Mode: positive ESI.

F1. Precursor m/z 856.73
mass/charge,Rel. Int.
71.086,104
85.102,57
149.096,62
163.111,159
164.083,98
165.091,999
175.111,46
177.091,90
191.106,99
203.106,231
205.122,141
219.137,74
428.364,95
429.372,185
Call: Low-mass fragments fit 85.102 C6H13+, 71.086 C5H11+. No confident formula. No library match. It comes off at 9.6 min.

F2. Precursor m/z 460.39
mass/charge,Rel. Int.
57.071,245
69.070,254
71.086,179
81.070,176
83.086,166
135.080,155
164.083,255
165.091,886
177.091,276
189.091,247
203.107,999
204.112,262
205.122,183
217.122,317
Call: Low-mass fragments fit 83.086 C6H11+, 81.070 C6H9+, 71.086 C5H11+, 69.070 C5H9+, 57.071 C4H9+. No confident formula. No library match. It comes off at 9.8 min.

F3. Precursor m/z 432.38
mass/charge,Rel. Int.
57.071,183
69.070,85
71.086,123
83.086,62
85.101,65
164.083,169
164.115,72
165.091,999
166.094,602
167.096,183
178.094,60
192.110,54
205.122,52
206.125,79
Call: Low-mass fragments fit 85.101 C6H13+, 83.086 C6H11+, 71.086 C5H11+, 69.070 C5H9+, 57.071 C4H9+. No confident formula. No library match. It comes off at 9.6 min.

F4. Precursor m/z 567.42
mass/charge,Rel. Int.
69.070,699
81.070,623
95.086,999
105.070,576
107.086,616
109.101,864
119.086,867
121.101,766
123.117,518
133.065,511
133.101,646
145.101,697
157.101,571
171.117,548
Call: Low-mass fragments fit 157.101 C12H13+, 119.086 C9H11+, 109.101 C8H13+, 107.086 C8H11+, 105.070 C8H9+, 95.086 C7H11+, 81.070 C6H9+, 69.070 C5H9+. No confident formula. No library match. It comes off at 9.7 min.

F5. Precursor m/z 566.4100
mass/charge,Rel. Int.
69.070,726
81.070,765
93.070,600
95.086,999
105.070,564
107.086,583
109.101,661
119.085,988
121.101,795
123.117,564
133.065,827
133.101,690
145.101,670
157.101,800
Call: Low-mass fragments fit 157.101 C12H13+, 119.085 C9H11+, 109.101 C8H13+, 107.086 C8H11+, 95.086 C7H11+, 93.070 C7H9+, 81.070 C6H9+, 69.070 C5H9+. No confident formula. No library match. It comes off at 9.7 min.

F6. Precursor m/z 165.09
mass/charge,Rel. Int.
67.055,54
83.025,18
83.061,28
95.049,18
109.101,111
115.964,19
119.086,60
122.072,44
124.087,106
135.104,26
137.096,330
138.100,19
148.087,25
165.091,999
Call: Low-mass fragments fit 148.087 C8H10N3+, 119.086 C9H11+, 109.101 C8H13+, 95.049 C6H7O+, 67.055 C5H7+. No confident formula. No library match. It comes off at 9.7 min.

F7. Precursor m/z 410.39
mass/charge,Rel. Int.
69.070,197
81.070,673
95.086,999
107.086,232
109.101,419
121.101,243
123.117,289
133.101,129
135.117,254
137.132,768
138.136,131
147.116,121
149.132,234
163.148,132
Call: Low-mass fragments fit 163.148 C12H19+, 149.132 C11H17+, 137.132 C10H17+, 109.101 C8H13+, 107.086 C8H11+, 95.086 C7H11+, 81.070 C6H9+, 69.070 C5H9+. No confident formula. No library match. It comes off at 9.7 min.

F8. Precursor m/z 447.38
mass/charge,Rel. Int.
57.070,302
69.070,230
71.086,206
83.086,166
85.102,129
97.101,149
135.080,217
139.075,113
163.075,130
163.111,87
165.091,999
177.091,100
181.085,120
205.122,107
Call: Low-mass fragments fit 97.101 C7H13+, 85.102 C6H13+, 83.086 C6H11+, 71.086 C5H11+, 69.070 C5H9+, 57.070 C4H9+. No confident formula. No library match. It comes off at 9.6 min.

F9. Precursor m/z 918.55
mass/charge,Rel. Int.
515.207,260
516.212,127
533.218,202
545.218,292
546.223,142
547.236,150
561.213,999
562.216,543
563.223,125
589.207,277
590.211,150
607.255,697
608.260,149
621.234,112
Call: Ion C55H73N4O8+, likely [M+H]+ of C55H72N4O8; structure open. The selected precursor is its M+1 isotope peak. It comes off at 9.8 min.

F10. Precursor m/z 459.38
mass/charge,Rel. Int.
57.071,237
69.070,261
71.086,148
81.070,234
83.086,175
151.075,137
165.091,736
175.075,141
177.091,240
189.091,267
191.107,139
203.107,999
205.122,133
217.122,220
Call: Low-mass fragments fit 83.086 C6H11+, 81.070 C6H9+, 71.086 C5H11+, 69.070 C5H9+, 57.071 C4H9+. No confident formula. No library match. It comes off at 9.7 min.

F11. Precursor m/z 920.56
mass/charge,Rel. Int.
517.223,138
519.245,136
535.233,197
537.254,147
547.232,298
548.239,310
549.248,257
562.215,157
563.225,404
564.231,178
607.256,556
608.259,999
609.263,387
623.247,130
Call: No confident formula. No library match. It comes off at 9.8 min.

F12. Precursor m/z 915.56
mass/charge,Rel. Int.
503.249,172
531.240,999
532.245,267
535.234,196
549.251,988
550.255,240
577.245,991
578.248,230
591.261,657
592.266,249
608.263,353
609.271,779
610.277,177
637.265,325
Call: No confident formula. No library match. It comes off at 9.8 min.

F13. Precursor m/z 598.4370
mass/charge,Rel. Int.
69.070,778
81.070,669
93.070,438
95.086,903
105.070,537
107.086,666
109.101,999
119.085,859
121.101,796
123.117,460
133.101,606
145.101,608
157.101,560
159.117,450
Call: Low-mass fragments fit 157.101 C12H13+, 119.085 C9H11+, 109.101 C8H13+, 107.086 C8H11+, 105.070 C8H9+, 95.086 C7H11+, 81.070 C6H9+, 69.070 C5H9+. No confident formula. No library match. It comes off at 9.6 min.

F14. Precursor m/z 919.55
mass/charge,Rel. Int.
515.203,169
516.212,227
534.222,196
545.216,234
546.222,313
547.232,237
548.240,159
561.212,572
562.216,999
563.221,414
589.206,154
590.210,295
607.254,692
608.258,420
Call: Best ion formula, uncertain: C55H73N4O8+. The selected precursor is its M+2 isotope peak. It comes off at 9.8 min.

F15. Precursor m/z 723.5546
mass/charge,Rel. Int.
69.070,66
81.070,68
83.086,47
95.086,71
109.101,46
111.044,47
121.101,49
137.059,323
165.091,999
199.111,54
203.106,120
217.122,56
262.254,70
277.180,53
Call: Low-mass fragments fit 95.086 C7H11+, 81.070 C6H9+, 69.070 C5H9+. No confident formula. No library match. It comes off at 9.6 min.

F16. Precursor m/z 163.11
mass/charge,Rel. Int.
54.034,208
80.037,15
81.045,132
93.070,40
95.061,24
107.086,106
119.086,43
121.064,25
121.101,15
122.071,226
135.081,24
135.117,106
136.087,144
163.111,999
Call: Low-mass fragments fit 136.087 C7H10N3+, 122.071 C6H8N3+, 119.086 C9H11+, 107.086 C8H11+, 95.061 C5H7N2+, 93.070 C7H9+. No confident formula. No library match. It comes off at 9.6 min.

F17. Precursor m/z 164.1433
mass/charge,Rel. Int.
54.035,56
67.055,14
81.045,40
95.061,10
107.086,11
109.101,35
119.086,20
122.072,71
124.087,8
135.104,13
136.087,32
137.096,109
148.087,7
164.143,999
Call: Low-mass fragments fit 119.086 C9H11+, 109.101 C8H13+, 107.086 C8H11+, 67.055 C5H7+, 54.035 C3H4N+. No confident formula. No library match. It comes off at 9.7 min.

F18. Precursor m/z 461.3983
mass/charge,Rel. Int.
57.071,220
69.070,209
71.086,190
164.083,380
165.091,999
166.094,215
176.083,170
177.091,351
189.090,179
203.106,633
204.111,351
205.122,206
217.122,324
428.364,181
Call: Low-mass fragments fit 71.086 C5H11+, 69.070 C5H9+, 57.071 C4H9+. No confident formula. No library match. It comes off at 9.8 min.

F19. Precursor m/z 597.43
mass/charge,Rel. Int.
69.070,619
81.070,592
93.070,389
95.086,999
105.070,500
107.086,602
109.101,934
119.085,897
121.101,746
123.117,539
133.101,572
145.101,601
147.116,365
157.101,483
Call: Low-mass fragments fit 157.101 C12H13+, 119.085 C9H11+, 109.101 C8H13+, 107.086 C8H11+, 105.070 C8H9+, 95.086 C7H11+, 81.070 C6H9+, 69.070 C5H9+. No confident formula. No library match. It comes off at 9.7 min.

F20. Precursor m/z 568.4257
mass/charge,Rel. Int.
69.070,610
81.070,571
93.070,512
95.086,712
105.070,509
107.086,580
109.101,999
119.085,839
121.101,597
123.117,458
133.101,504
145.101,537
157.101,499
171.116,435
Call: Low-mass fragments fit 119.085 C9H11+, 109.101 C8H13+, 107.086 C8H11+, 105.070 C8H9+, 95.086 C7H11+, 93.070 C7H9+, 81.070 C6H9+, 69.070 C5H9+. No confident formula. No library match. It comes off at 9.7 min.

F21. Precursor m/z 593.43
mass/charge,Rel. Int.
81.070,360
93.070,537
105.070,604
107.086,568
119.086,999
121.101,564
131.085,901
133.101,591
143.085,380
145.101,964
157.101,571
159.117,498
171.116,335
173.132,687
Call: Low-mass fragments fit 173.132 C13H17+, 157.101 C12H13+, 143.085 C11H11+, 119.086 C9H11+, 107.086 C8H11+, 105.070 C8H9+, 93.070 C7H9+, 81.070 C6H9+. No confident formula. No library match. It comes off at 9.6 min.

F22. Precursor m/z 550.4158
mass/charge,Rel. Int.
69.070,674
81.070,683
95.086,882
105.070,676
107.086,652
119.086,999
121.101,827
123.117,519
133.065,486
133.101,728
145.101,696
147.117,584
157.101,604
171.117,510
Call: Low-mass fragments fit 171.117 C13H15+, 157.101 C12H13+, 119.086 C9H11+, 107.086 C8H11+, 105.070 C8H9+, 95.086 C7H11+, 81.070 C6H9+, 69.070 C5H9+. No confident formula. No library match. It comes off at 9.7 min.

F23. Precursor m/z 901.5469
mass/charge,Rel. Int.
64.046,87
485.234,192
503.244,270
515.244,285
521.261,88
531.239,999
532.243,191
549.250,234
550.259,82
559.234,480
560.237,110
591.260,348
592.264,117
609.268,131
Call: No confident formula. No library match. It comes off at 9.7 min.

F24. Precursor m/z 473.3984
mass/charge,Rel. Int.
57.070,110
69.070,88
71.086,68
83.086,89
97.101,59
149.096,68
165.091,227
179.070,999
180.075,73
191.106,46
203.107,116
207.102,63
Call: Low-mass fragments fit 97.101 C7H13+, 83.086 C6H11+, 71.086 C5H11+, 69.070 C5H9+, 57.070 C4H9+. No confident formula. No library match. It comes off at 9.7 min.

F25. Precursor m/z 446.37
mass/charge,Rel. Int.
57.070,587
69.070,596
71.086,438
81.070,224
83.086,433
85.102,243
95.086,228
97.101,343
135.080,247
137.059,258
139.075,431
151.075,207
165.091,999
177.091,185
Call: Best ion formula, uncertain: C29H49O3+. The selected precursor is its M+1 isotope peak. It comes off at 9.6 min.

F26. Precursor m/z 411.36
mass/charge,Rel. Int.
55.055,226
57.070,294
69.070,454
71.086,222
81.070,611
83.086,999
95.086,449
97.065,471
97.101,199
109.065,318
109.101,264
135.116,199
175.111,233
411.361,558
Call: Low-mass fragments fit 109.101 C8H13+, 95.086 C7H11+, 83.086 C6H11+, 81.070 C6H9+, 71.086 C5H11+, 69.070 C5H9+, 57.070 C4H9+, 55.055 C4H7+. No confident formula. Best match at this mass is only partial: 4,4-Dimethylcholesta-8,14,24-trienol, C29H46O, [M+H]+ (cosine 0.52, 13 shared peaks). It comes off at 9.7 min.

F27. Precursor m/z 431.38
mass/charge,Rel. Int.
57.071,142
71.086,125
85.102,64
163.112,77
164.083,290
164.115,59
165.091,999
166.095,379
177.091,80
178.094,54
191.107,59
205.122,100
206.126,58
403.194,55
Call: Low-mass fragments fit 85.102 C6H13+, 71.086 C5H11+, 57.071 C4H9+. No confident formula. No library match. It comes off at 9.8 min.

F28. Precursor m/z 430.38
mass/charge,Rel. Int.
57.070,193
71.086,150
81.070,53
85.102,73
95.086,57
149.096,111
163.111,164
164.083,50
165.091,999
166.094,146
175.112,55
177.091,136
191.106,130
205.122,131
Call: Low-mass fragments fit 95.086 C7H11+, 85.102 C6H13+, 81.070 C6H9+, 71.086 C5H11+, 57.070 C4H9+. No confident formula. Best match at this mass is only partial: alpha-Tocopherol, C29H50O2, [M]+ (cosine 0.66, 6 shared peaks). It comes off at 9.6 min.

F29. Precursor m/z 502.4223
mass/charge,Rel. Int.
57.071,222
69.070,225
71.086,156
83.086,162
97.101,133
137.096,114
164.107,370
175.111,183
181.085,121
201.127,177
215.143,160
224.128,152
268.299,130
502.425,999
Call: Low-mass fragments fit 97.101 C7H13+, 83.086 C6H11+, 71.086 C5H11+, 69.070 C5H9+, 57.071 C4H9+. No confident formula. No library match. It comes off at 9.6 min.

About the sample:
Species: Euphorbiaceae
Mass spectrometer: Q-Exactive Plus
Preparation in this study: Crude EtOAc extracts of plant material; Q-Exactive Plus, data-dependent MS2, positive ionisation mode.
Method: Q-Exactive Plus, ddMS2, positive mode
Extract: ethyl acetate
Material: plant crude extract
Setting: New Caledonia
Dataset: New Caledonian Euphorbiaceae part1
